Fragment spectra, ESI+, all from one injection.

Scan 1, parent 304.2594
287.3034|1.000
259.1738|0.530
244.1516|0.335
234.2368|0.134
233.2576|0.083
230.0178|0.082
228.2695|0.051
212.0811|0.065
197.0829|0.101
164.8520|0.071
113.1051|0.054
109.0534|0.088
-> Composition C18H35NNaO+; not identified further. This ion alone may not settle the call. Retention 37.7 min.

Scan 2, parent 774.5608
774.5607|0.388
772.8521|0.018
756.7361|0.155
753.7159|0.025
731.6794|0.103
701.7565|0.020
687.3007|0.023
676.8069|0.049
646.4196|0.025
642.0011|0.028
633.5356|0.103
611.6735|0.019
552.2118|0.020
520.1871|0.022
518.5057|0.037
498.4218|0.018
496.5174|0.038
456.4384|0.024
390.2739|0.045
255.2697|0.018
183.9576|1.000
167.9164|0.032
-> Best ion formula, uncertain: C42H81NO9P+. This scan alone may not settle the call. Much of the strong signal is not assigned to this ion. Retention 39.0 min.

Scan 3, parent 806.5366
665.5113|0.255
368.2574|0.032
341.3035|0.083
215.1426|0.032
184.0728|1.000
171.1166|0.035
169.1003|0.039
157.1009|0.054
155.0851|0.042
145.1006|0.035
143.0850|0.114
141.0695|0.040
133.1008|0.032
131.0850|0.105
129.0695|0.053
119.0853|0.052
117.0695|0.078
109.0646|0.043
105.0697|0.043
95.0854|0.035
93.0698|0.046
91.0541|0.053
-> Low-mass fragments fit 157.1009 C12H13+, 143.0850 C11H11+, 131.0850 C10H11+, 129.0695 C10H9+, 119.0853 C9H11+, 117.0695 C9H9+, 91.0541 C7H7+. Retention 43.0 min.

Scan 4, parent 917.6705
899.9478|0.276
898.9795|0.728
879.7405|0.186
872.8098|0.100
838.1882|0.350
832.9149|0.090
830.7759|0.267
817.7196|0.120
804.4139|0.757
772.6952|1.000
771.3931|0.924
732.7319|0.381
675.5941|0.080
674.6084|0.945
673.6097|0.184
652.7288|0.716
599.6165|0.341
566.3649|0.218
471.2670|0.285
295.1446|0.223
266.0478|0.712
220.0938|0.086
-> Best ion formula, uncertain: C53H94N2O8P+. Retention 45.3 min.

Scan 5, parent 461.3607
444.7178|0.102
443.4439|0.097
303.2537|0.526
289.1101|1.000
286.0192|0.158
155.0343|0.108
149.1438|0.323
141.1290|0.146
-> Best ion formula, uncertain: C29H49O4+. Retention 49.3 min.

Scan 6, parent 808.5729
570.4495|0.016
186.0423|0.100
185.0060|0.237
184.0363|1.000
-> A weak lead: PC 38:6, C46H80NO8P, [M+H]+. The selected precursor is its M+2 isotope peak. Retention 50.2 min.

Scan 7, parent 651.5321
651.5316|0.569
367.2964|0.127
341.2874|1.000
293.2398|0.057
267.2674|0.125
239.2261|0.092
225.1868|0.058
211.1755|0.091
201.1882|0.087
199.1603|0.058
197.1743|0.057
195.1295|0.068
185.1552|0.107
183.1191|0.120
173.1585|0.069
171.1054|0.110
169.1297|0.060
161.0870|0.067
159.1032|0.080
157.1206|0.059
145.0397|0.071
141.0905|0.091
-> Composition C43H71O4+; not identified further. This scan alone may not settle the call. Much of the strong signal is not assigned to this ion. Retention 51.7 min.

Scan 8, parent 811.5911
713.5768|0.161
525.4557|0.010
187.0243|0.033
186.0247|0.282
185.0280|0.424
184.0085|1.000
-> Best ion formula, uncertain: C45H84N2O8P+. Retention 52.0 min.

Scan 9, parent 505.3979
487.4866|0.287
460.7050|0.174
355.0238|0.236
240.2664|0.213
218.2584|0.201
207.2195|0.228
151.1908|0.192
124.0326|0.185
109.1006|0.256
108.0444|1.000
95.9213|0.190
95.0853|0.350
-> Low-mass fragments fit 109.1006 C8H13+, 108.0444 C6H6NO+, 95.0853 C7H11+. Tentative formulas, best first: C30H53N2O4+ (34% of fragment height). Retention 58.9 min.

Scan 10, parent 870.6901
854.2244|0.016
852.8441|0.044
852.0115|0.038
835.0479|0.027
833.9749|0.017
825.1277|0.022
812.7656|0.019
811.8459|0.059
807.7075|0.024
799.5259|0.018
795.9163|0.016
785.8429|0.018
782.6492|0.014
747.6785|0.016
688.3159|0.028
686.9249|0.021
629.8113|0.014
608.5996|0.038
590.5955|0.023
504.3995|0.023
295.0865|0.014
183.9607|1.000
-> Best ion formula, uncertain: C50H97NO8P+. Retention 63.8 min.

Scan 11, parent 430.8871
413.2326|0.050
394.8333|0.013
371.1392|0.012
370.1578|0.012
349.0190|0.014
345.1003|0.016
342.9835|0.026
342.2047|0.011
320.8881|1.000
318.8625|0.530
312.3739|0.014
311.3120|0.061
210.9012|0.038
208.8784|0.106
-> Reads as inorganic or metal-containing ion. This scan alone may not settle the call. Retention 88.8 min.

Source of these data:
Sample origin: Mus musculus
MS platform: LTQ Orbitrap Velos
Material: brain cortex
Time: 6 days
Extract: MPLEx chloroform/methanol, lipid phase
Treatment: West Nile virus E218A mutant
Method: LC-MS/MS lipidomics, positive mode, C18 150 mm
Strain: C57BL/6J
Title: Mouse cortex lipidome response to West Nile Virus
